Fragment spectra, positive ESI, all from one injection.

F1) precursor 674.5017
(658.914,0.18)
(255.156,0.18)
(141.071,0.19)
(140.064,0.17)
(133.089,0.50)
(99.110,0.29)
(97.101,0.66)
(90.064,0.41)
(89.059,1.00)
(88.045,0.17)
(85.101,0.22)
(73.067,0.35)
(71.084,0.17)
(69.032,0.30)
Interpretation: Tentative composition C33H72NO12+. Estimated probability 0.74. tR 2.4 min.
Assigned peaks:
255.156 C14H23O4+
141.071 C11H9+
97.101 C7H13+
89.059 C4H9O2+
85.101 C6H13+
71.084 C5H11+
69.032 C4H5O+

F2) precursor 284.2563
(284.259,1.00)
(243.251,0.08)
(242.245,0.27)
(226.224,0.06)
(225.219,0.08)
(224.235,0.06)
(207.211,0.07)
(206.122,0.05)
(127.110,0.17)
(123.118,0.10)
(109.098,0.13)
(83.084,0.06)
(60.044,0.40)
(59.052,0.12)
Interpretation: Ion C17H34NO2+, likely [M+H]+ of C17H33NO2; structure open. Estimated probability 0.76. tR 2.4 min.
Assigned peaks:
284.259 precursor
242.245 C15H32NO+ (C2H2O lost)
225.219 C15H29O+ (C2H5NO lost)
224.235 C15H30N+ (C2H4O2 lost)
207.211 C15H27+ (C2H7NO2 lost)
127.110 C8H15O+
123.118 C9H15+
83.084 C6H11+
60.044 C2H6NO+
Candidates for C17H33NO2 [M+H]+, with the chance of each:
N-(14-oxopentadecyl)acetamide, CC(=O)CCCCCCCCCCCCCNC(C)=O (44%)
N-(15-oxopentadecyl)acetamide, CC(=O)NCCCCCCCCCCCCCCC=O (11%)
N-(13-methyl-12-oxotetradecyl)acetamide, CC(=O)NCCCCCCCCCCCC(=O)C(C)C (3%)
not listed (42%)

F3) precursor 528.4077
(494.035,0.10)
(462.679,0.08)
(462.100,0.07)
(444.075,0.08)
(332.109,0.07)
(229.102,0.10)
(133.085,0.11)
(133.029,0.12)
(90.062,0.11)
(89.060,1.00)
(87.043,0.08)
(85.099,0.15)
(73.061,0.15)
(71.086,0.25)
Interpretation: [M+NH4]+ of C26H54O9; a weak lead is CCCCCCCCCCOCCOCCOCCOCCOCCOCCOCCOCCO or something close to it. Estimated probability 0.66. tR 2.4 min.
Assigned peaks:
133.085 C6H13O3+
133.029 C8H5O2+
89.060 C4H9O2+
87.043 C4H7O2+
71.086 C5H11+
Candidates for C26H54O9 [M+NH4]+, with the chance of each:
CCCCCCCCCCOCCOCCOCCOCCOCCOCCOCCOCCO (66%)
not listed (34%)

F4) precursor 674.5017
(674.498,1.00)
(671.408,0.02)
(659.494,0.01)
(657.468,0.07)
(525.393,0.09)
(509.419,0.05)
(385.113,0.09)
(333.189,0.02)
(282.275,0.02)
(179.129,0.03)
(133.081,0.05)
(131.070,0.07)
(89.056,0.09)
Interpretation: The ion is C33H72NO12+. This scan alone may not settle the call. tR 2.4 min.

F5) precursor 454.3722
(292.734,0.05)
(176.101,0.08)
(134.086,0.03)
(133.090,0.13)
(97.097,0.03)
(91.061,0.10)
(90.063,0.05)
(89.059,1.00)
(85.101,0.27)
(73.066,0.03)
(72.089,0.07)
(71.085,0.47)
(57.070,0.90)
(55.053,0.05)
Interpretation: [M+NH4]+ of C23H48O7; a weak lead is CCCCCCCCCCCOCCOCCOCCOCCOCCOCCO or something close to it. Class: Organooxygen compounds. Estimated probability 0.53. tR 2.5 min.
Assigned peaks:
89.059 C4H9O2+
85.101 C6H13+
71.085 C5H11+
57.070 C4H9+
55.053 C4H7+
Candidates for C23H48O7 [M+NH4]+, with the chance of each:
CCCCCCCCCCCOCCOCCOCCOCCOCCOCCO (53%)
not listed (47%)

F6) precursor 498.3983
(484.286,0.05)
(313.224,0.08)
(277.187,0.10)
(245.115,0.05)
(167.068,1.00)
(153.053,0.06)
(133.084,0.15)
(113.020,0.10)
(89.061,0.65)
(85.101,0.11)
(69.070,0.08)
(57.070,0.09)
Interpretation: Ion C25H56NO8+, likely [M+NH4]+ of C25H52O8; structure open. Class: Organooxygen compounds. This scan alone may not settle the call. Estimated probability 0.89. tR 2.5 min.
Assigned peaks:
167.068 C9H11O3+
153.053 C8H9O3+
133.084 C6H13O3+
89.061 C4H9O2+
85.101 C6H13+
69.070 C5H9+
57.070 C4H9+
Candidates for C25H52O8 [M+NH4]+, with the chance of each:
CCCCCCCCCCCOCCOCCOCCOCCOCCOCCOCCO (42%)
not listed (58%)

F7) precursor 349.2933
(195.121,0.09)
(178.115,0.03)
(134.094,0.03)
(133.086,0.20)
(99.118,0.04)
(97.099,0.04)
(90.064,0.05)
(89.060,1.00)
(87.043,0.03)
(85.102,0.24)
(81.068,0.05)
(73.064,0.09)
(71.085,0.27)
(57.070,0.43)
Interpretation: Likely 2-[2-[2-(2-undecoxyethoxy)ethoxy]ethoxy]ethanol, CCCCCCCCCCCOCCOCCOCCOCCO or a close isomer (C19H40O5, [M+H]+). Estimated probability 0.71. tR 2.5 min.
Assigned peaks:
195.121 C8H19O5+
99.118 C7H15+
97.099 C7H13+
85.102 C6H13+
81.068 C6H9+
73.064 C4H9O+
71.085 C5H11+
57.070 C4H9+
Candidates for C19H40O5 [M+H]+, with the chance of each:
2-[2-[2-(2-undecoxyethoxy)ethoxy]ethoxy]ethanol, CCCCCCCCCCCOCCOCCOCCOCCO (71%)
not listed (29%)

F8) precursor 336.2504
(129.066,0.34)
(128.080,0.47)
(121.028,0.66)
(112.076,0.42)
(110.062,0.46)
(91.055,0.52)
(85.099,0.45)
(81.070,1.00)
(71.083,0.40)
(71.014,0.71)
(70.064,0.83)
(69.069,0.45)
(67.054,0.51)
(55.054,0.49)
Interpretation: Tentative composition C20H34NO3+. Estimated probability 0.68. tR 2.3 min.
Assigned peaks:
121.028 C7H5O2+
112.076 C6H10NO+
91.055 C7H7+
85.099 C6H13+
81.070 C6H9+
71.014 C3H3O2+
70.064 C4H8N+
69.069 C5H9+
67.054 C5H7+
55.054 C4H7+

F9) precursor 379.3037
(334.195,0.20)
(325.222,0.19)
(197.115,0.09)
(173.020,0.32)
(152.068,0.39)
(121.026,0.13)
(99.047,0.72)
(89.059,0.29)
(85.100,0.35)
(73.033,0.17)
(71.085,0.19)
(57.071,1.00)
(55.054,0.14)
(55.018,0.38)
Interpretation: Tentative composition C20H43O6+. Estimated probability 0.51. tR 2.4 min.
Assigned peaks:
89.059 C4H9O2+
85.100 C6H13+
71.085 C5H11+
57.071 C4H9+
55.054 C4H7+
55.018 C3H3O+
Candidates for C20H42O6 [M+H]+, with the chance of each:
2-[2-[2-[2-(2-decoxyethoxy)ethoxy]ethoxy]ethoxy]ethanol, CCCCCCCCCCOCCOCCOCCOCCOCCO (44%)
not listed (56%)

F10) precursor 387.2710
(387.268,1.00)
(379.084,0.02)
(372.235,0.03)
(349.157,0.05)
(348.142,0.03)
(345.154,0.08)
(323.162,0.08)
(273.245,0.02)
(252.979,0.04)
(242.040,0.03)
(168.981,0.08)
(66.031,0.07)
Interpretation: The ion is C19H40NaO6+. This ion alone may not settle the call. tR 2.3 min.

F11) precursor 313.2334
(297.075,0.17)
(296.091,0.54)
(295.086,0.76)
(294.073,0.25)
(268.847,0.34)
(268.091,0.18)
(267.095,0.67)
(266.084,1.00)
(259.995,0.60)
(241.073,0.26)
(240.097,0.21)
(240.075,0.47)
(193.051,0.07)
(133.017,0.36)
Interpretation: The ion is C16H34NaO4+. This ion alone may not settle the call. Much of the strong signal is not assigned to this ion. tR 2.4 min.

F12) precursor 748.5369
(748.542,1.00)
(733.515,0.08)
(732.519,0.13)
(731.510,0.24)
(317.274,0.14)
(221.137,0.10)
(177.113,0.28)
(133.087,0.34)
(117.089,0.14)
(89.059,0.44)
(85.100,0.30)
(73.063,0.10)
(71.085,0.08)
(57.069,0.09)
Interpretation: Ion C36H78NO14+, likely [M+NH4]+ of C36H74O14; structure open. Class: Organooxygen compounds. Estimated probability 0.89. tR 2.3 min.
Assigned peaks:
748.542 precursor
731.510 C36H75O14+ (NH3 lost)
221.137 C10H21O5+
177.113 C8H17O4+
133.087 C6H13O3+
117.089 C6H13O2+
89.059 C4H9O2+
85.100 C6H13+
73.063 C4H9O+
71.085 C5H11+
57.069 C4H9+
Candidates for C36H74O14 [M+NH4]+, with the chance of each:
CCCCCCCCCCOCCOCCOCCOCCOCCOCCOCCOCCOCCOCCOCCOCCOCCO (46%)
not listed (54%)

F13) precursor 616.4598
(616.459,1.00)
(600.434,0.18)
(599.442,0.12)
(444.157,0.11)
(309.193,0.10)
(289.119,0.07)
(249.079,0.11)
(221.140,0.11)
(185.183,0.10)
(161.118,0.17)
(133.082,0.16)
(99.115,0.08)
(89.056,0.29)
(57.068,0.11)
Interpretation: Tentative composition C30H66NO11+. tR 2.3 min.

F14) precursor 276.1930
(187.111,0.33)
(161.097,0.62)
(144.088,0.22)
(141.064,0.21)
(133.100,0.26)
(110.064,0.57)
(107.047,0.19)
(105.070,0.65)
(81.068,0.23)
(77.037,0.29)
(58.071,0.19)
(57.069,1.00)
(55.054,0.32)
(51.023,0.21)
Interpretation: Tentative composition C17H26NO2+. Estimated probability 0.57. tR 2.3 min.
Assigned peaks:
187.111 C13H15O+ (C4H11NO lost)
161.097 C11H13O+
133.100 C10H13+
107.047 C7H7O+
105.070 C8H9+
81.068 C6H9+
57.069 C4H9+
55.054 C4H7+
51.023 C4H3+

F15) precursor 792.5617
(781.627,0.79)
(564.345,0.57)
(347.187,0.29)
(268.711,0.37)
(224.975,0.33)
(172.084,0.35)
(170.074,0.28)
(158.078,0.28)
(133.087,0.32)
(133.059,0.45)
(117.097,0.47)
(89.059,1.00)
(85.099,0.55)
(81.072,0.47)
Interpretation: Tentative composition C38H82NO15+. This scan alone may not settle the call. Much of the strong signal is not assigned to this ion. tR 2.3 min.

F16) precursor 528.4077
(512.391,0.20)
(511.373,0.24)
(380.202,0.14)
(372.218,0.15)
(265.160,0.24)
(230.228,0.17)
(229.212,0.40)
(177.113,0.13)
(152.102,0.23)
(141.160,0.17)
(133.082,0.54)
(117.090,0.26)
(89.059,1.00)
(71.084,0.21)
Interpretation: Ion C26H58NO9+, likely [M+NH4]+ of C26H54O9; structure open. tR 2.4 min.

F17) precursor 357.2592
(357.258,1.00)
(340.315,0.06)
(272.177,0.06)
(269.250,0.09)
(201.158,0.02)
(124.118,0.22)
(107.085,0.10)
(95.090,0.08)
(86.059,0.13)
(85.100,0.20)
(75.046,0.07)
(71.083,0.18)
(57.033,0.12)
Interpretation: Small ions: 86.059 C4H8NO+, 85.100 C6H13+, 57.033 C3H5O+. No confident formula. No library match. tR 2.4 min.

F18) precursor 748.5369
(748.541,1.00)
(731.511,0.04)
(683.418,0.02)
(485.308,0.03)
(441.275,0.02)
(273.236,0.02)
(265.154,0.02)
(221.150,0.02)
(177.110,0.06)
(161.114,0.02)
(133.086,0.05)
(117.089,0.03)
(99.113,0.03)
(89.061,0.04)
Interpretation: Tentative composition C36H78NO14+. This scan alone may not settle the call. tR 2.3 min.

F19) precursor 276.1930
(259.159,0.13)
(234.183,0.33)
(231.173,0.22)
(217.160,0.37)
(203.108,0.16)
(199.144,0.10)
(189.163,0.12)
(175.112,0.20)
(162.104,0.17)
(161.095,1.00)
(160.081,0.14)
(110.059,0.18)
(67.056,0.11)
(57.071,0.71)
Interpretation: The ion is C17H26NO2+. This scan alone may not settle the call. Estimated probability 0.93. tR 2.3 min.
Assigned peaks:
234.183 C15H24NO+ (C2H2O lost)
231.173 C16H23O+ (CH3NO lost)
217.160 C15H21O+ (C2H5NO lost)
203.108 C13H15O2+ (C4H11N lost)
189.163 C14H21+ (C3H5NO2 lost)
175.112 C12H15O+
161.095 C11H13O+
110.059 C6H8NO+
57.071 C4H9+

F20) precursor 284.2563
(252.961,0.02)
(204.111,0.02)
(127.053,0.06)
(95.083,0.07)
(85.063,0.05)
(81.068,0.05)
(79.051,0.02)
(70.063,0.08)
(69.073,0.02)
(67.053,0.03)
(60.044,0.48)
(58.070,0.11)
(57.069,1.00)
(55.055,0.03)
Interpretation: Ion C17H34NO2+, likely [M+H]+ of C17H33NO2; structure open. Estimated probability 0.70. tR 2.4 min.
Assigned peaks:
85.063 C5H9O+
81.068 C6H9+
60.044 C2H6NO+
57.069 C4H9+
Candidates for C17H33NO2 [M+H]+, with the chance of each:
N-(2-oxoethyl)pentadecanamide, CCCCCCCCCCCCCCC(=O)NCC=O (9%)
N-acetylpentadecanamide, CCCCCCCCCCCCCCC(=O)NC(C)=O (7%)
not listed (84%)

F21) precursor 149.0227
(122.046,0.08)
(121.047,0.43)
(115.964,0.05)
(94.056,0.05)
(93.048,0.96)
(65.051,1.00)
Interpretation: Tentative composition C8H5O3+. This scan alone may not settle the call. Much of the strong signal is not assigned to this ion. tR 2.5 min.

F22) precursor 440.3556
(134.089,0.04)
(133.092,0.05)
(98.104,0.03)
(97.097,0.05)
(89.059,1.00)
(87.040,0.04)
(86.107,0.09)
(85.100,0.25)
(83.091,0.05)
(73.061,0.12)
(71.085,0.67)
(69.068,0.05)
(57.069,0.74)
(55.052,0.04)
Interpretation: [M+NH4]+ of C22H46O7; a weak lead is CCCCCCCCCCOCCOCCOCCOCCOCCOCCO or something close to it. Estimated probability 0.52. tR 2.4 min.
Assigned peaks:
89.059 C4H9O2+
85.100 C6H13+
71.085 C5H11+
57.069 C4H9+
Candidates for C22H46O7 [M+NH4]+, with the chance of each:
CCCCCCCCCCOCCOCCOCCOCCOCCOCCO (52%)
CC(C)CCCCCCCOCCOCCOCCOCCOCCOCCO (5%)
not listed (43%)

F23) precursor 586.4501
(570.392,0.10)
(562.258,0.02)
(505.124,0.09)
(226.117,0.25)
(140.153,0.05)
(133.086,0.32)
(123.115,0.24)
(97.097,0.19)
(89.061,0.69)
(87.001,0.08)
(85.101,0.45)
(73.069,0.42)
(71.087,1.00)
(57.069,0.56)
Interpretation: Ion C29H64NO10+, likely [M+NH4]+ of C29H60O10; structure open. Estimated probability 0.93. tR 2.5 min.
Assigned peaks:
133.086 C6H13O3+
123.115 C9H15+
89.061 C4H9O2+
85.101 C6H13+
57.069 C4H9+
Candidates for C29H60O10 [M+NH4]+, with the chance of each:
CCCCCCCCCCCOCCOCCOCCOCCOCCOCCOCCOCCOCCO (52%)
not listed (48%)

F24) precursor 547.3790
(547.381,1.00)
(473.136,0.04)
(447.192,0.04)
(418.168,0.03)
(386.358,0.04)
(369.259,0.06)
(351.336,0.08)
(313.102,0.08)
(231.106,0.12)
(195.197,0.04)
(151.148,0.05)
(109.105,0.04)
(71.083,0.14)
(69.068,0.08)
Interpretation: The ion is C27H56NaO9+. This ion alone may not settle the call. tR 2.5 min.

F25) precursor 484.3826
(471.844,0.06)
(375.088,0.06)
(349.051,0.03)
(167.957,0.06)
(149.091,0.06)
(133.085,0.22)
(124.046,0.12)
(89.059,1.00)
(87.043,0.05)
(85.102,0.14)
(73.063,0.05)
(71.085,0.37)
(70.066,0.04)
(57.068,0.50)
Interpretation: [M+NH4]+ of C24H50O8; a weak lead is CCCCCCCCCCOCCOCCOCCOCCOCCOCCOCCO or something close to it. Class: Organooxygen compounds. Estimated probability 0.67. tR 2.4 min.
Assigned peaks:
133.085 C6H13O3+
89.059 C4H9O2+
87.043 C4H7O2+
85.102 C6H13+
73.063 C4H9O+
71.085 C5H11+
57.068 C4H9+
Candidates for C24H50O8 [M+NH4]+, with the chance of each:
CCCCCCCCCCOCCOCCOCCOCCOCCOCCOCCO (67%)
not listed (33%)

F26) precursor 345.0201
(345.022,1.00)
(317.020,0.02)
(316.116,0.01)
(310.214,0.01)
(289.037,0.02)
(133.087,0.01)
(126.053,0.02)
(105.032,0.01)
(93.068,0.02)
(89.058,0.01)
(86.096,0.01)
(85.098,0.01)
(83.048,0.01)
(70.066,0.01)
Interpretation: Small ions: 89.058 C4H9O2+, 86.096 C5H12N+, 70.066 C4H8N+. Often a marker: 89.058 (polyethylene glycol unit), 86.096 (leucine or isoleucine immonium), 70.066 (proline immonium); isomers are possible. No confident formula. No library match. tR 2.3 min.

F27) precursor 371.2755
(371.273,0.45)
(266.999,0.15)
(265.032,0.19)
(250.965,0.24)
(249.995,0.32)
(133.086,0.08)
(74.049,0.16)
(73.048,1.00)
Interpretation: The ion is C19H40NaO5+. This ion alone may not settle the call. Much of the strong signal is not assigned to this ion. tR 2.5 min.

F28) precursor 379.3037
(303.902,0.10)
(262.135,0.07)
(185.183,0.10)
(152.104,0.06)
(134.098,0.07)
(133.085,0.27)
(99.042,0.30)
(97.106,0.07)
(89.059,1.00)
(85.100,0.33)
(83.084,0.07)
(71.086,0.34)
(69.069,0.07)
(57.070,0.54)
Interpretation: [M+H]+ of C20H42O6; a weak lead is 2-[2-[2-[2-(2-decoxyethoxy)ethoxy]ethoxy]ethoxy]ethanol, CCCCCCCCCCOCCOCCOCCOCCOCCO or something close to it. Estimated probability 0.59. tR 2.4 min.
Assigned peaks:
133.085 C6H13O3+
99.042 C5H7O2+
89.059 C4H9O2+
85.100 C6H13+
83.084 C6H11+
71.086 C5H11+
69.069 C5H9+
57.070 C4H9+
Candidates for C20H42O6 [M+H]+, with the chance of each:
2-[2-[2-[2-(2-decoxyethoxy)ethoxy]ethoxy]ethoxy]ethanol, CCCCCCCCCCOCCOCCOCCOCCOCCO (59%)
CCCCCCC(C)CCOCCOCCOCCOCCOCCO (3%)
not listed (38%)

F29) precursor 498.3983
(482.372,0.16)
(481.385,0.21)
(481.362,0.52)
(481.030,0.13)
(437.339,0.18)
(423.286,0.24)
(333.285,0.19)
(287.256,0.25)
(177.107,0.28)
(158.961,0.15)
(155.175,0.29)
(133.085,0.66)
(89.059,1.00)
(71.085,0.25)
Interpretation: Tentative composition C25H56NO8+. This scan alone may not settle the call. tR 2.5 min.

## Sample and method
Source: Antarctic bacteria
Mass spectrometer: Agilent QTOF
Treatment: untreated control
Medium: YES
Dataset: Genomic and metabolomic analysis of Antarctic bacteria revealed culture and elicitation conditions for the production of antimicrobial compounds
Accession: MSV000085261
